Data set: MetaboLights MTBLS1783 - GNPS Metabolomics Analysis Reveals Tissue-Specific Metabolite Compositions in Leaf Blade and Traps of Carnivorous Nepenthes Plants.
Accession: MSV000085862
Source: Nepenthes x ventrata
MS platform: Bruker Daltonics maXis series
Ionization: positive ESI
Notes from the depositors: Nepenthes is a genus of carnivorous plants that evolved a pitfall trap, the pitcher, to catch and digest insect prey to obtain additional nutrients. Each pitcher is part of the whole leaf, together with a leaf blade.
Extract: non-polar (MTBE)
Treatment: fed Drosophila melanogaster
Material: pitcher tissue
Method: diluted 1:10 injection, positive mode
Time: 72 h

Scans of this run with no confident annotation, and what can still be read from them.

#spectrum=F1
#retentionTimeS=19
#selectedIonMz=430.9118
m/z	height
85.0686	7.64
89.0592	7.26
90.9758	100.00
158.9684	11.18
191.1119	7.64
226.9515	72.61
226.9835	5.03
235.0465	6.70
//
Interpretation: Likely inorganic or metal-containing ion.

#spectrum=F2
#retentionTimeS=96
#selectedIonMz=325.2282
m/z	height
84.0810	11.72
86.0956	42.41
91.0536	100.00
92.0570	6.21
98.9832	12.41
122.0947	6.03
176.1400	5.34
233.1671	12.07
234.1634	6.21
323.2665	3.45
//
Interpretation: [M]+ of C21H29N2O, probably Denatonium, CC[N+](CC)(CC(=O)Nc1c(C)cccc1C)Cc1ccccc1.
Peak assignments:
  m/z 84.0810 C5H10N+
  m/z 86.0956 C5H12N+
  m/z 91.0536 C7H7+ benzyl/tropylium
Candidates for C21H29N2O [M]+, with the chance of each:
  Denatonium, CC[N+](CC)(CC(=O)Nc1c(C)cccc1C)Cc1ccccc1 (0.87)
  not listed (0.13)

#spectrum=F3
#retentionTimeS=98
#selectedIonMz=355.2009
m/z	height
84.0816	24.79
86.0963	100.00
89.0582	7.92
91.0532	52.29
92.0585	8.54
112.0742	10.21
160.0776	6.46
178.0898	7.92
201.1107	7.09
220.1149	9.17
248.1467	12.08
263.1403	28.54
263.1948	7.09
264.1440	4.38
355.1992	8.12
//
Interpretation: By mass alone: 86.0963 C5H12N+, 84.0816 C5H10N+.

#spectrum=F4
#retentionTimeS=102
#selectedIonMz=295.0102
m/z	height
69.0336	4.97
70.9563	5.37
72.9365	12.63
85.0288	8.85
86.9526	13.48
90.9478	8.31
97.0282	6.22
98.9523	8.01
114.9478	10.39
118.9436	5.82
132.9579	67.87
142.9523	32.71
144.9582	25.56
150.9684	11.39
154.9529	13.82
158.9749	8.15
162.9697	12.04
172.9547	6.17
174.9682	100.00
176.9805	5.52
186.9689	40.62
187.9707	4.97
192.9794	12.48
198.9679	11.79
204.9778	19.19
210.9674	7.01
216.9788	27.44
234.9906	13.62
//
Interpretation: Likely inorganic or metal-containing ion.

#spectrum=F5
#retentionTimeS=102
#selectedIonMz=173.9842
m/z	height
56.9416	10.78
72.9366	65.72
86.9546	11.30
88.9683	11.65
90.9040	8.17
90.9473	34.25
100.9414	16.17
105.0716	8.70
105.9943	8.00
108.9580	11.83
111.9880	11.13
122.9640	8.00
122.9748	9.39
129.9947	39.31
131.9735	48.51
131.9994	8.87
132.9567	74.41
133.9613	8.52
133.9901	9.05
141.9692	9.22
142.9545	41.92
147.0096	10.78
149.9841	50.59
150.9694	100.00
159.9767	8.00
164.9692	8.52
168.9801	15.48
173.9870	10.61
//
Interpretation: Likely inorganic or metal-containing ion.

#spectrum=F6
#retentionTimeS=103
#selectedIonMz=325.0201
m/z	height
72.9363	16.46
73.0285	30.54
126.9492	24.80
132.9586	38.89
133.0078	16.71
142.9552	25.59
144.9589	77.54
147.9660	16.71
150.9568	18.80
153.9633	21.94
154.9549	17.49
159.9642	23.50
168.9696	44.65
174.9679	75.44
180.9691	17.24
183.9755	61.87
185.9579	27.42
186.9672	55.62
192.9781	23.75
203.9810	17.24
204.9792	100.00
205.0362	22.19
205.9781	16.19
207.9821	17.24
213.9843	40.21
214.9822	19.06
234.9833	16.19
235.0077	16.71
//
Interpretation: Likely inorganic or metal-containing ion. This scan alone may not settle the call.

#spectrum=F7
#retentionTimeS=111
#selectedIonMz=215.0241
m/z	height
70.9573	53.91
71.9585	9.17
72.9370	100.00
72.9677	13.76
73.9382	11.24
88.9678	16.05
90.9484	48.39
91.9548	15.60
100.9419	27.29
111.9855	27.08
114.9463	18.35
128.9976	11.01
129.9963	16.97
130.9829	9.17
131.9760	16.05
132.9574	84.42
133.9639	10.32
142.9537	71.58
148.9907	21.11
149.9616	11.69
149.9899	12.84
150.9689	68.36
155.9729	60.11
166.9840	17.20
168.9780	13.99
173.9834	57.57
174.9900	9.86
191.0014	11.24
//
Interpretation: Likely inorganic or metal-containing ion.

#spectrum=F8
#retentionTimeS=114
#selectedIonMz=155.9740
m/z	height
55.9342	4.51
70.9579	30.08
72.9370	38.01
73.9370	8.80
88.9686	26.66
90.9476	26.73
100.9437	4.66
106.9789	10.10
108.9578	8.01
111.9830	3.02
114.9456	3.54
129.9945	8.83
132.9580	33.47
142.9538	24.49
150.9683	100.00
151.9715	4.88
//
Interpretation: Likely inorganic or metal-containing ion.

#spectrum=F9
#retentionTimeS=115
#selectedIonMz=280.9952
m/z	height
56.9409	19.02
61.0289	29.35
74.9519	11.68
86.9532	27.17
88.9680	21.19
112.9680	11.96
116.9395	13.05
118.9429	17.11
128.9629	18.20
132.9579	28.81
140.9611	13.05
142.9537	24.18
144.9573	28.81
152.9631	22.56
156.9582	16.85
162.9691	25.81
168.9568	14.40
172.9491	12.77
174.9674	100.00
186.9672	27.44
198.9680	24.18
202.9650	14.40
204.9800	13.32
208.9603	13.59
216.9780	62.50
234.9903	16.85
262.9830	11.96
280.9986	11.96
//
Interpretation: Mass differences fit CH2O2 to 234.9903, C6H10O5 to 118.9429. By mass alone: 61.0289 C2H5O2+.

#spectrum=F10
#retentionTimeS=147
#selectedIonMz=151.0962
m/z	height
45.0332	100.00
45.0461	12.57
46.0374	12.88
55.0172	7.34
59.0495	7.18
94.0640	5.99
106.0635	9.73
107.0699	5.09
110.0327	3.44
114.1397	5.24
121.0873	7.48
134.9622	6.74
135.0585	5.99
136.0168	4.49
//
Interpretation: Tentatively Triethylene glycol, OCCOCCOCCO (C6H14O4, [M+H]+). This scan alone may not settle the call.
Peak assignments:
  m/z 45.0332 C2H5O+ (loss of C4H10O3)
  m/z 55.0172 C3H3O+ (loss of C3H12O3)
  m/z 59.0495 C3H7O+ (loss of C3H8O3)
  m/z 107.0699 C4H11O3+ (loss of C2H4O)
Candidates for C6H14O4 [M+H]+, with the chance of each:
  Triethylene glycol, OCCOCCOCCO (0.60)
  not listed (0.40)

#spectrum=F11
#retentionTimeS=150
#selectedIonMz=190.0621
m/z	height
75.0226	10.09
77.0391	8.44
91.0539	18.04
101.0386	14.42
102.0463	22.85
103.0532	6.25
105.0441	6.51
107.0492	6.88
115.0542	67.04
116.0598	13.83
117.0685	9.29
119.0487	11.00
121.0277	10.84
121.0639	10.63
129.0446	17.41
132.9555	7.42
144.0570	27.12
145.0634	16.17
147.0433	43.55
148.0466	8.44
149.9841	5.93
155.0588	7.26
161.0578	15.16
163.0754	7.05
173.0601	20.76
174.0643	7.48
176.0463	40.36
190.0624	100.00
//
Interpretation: Mass differences fit CH2O2 to 144.0570. By mass alone: 115.0542 C9H7+, 105.0441 C6H5N2+, 101.0386 C8H5+, 91.0539 C7H7+, 77.0391 C6H5+. Ranked ion formulas (unconfirmed): C7H13NO3P+, score 0.37.

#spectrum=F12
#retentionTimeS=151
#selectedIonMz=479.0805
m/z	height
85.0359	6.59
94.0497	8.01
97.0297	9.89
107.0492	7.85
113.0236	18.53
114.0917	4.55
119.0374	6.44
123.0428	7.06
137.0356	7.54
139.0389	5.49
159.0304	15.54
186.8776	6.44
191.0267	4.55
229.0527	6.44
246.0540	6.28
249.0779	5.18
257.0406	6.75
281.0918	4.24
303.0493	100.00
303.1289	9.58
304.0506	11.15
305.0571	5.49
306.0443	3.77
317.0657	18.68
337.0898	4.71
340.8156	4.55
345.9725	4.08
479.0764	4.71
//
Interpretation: Tentatively Quercetin-3-O-glucuronide, O=C(O)C1OC(Oc2c(-c3ccc(O)c(O)c3)oc3cc(O)cc(O)c3c2=O)C(O)C(O)C1O or a related isomer (C21H18O13, [M+H]+).
Peak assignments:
  m/z 107.0492 C7H7O+
  m/z 113.0236 C5H5O3+
  m/z 123.0428 C7H7O2+
  m/z 139.0389 C7H7O3+
  m/z 303.0493 C15H11O7+ (loss of C6H8O6)
  m/z 317.0657 C16H13O7+ (loss of C5H6O6)
  m/z 479.0764 C21H19O13+ (precursor)
Candidates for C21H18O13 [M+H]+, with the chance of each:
  Quercetin-3-O-glucuronide, O=C(O)C1OC(Oc2c(-c3ccc(O)c(O)c3)oc3cc(O)cc(O)c3c2=O)C(O)C(O)C1O (0.22)
  not listed (0.78)

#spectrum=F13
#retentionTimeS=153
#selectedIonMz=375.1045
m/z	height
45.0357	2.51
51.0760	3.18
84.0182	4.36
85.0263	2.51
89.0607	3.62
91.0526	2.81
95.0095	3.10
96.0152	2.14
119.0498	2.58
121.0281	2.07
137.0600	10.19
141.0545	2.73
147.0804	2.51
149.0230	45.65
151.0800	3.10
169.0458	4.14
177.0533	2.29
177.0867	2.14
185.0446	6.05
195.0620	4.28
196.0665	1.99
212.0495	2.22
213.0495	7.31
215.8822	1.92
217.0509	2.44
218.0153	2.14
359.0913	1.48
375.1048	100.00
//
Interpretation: Tentative composition C17H20NaO8+. This scan alone may not settle the call.
Peak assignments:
  m/z 85.0263 C2H6NaO2+
  m/z 89.0607 C4H9O2+
  m/z 95.0095 C3H4NaO2+
  m/z 119.0498 C8H7O+
  m/z 121.0281 C7H5O2+
  m/z 137.0600 C8H9O2+
  m/z 141.0545 C7H9O3+
  m/z 147.0804 C10H11O+
  m/z 149.0230 C8H5O3+
  m/z 169.0458 C6H10NaO4+
  m/z 185.0446 C8H9O5+ (loss of C9H11NaO3)
  m/z 195.0620 C8H12NaO4+ (loss of C9H8O4)
  m/z 375.1048 C17H20NaO8+ (precursor)

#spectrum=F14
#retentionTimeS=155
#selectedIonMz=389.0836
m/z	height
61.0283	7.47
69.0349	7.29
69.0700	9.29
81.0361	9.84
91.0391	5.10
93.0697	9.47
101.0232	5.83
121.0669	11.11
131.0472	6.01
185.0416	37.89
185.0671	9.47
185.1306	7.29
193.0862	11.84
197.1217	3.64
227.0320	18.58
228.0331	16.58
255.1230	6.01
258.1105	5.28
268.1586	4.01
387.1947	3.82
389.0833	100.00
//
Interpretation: Ion C17H18NaO9+, likely [M+Na]+ of C17H18O9; structure open. This scan alone may not settle the call.
Peak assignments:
  m/z 61.0283 C2H5O2+
  m/z 69.0700 C5H9+
  m/z 91.0391 C3H7O3+
  m/z 93.0697 C7H9+
  m/z 101.0232 C4H5O3+
  m/z 131.0472 C7H8NaO+
  m/z 185.0416 C6H10NaO5+
  m/z 193.0862 C11H13O3+ (loss of C6H5NaO6)
  m/z 227.0320 C11H8NaO4+ (loss of C6H10O5)
  m/z 389.0833 C17H18NaO9+ (precursor)

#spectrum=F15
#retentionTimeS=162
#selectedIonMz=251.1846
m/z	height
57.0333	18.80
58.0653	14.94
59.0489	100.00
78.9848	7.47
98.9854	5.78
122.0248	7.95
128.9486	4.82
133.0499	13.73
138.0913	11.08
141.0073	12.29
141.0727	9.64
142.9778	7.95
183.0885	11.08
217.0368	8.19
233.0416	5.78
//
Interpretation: Tentatively Tetrapropylene glycol, CC(O)COC(C)COC(C)COC(C)CO (C12H26O5, [M+H]+). Likely class: Organooxygen compounds.
Peak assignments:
  m/z 57.0333 C3H5O+ (loss of C9H22O4)
  m/z 59.0489 C3H7O+ (loss of C9H20O4)
  m/z 133.0499 C5H9O4+ (loss of C7H18O)
Candidates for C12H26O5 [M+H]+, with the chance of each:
  Tetrapropylene glycol, CC(O)COC(C)COC(C)COC(C)CO (0.66)
  not listed (0.34)

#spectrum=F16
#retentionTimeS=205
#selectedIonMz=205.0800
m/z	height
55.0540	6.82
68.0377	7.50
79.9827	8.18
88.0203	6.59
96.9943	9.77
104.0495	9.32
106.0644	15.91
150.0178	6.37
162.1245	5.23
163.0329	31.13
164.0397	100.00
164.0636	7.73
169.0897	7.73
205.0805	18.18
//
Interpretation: Ion C11H13N2S+, likely [M+H]+ of C11H12N2S; structure open. This scan alone may not settle the call.
Peak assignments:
  m/z 55.0540 C4H7+ (loss of C7H6N2S)
  m/z 88.0203 C3H6NS+ (loss of C8H7N)
  m/z 104.0495 C7H6N+ (loss of C4H7NS)
  m/z 106.0644 C7H8N+ (loss of C4H5NS)
  m/z 163.0329 C8H7N2S+ (loss of C3H6)
  m/z 164.0397 C8H8N2S+•
  m/z 205.0805 C11H13N2S+ (precursor)
Candidates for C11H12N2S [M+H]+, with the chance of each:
  6-methyl-2-prop-2-enylsulfanyl-1H-benzimidazole, C=CCSc1nc2ccc(C)cc2[nH]1 (0.30)
  4-methyl-2-prop-2-enylsulfanyl-1H-benzimidazole, C=CCSc1nc2c(C)cccc2[nH]1 (0.04)
  not listed (0.66)

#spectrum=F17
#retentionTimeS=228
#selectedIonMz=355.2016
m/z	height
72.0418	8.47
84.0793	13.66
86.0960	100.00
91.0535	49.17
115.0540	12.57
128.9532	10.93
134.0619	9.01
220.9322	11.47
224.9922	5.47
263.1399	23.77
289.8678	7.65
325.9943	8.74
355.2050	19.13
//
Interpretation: By mass alone: 115.0540 C9H7+, 86.0960 C5H12N+.

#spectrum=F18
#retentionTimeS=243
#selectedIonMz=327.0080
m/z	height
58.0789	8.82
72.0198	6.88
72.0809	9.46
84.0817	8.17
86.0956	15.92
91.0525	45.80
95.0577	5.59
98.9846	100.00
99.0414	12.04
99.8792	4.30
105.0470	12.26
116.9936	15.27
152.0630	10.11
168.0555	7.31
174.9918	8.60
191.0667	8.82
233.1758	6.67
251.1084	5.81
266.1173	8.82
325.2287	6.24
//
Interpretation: By mass alone: 86.0956 C5H12N+, 84.0817 C5H10N+, 72.0809 C4H10N+.

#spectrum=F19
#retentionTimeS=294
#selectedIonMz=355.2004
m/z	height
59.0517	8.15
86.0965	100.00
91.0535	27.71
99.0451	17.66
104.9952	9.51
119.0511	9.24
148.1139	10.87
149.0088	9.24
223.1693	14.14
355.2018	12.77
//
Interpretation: Tentative composition C21H27N2O3+.
Peak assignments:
  m/z 86.0965 C5H12N+
  m/z 91.0535 C7H7+
  m/z 99.0451 C5H7O2+
  m/z 223.1693 C14H23O2+ (loss of C7H4N2O)
  m/z 355.2018 C21H27N2O3+ (precursor)
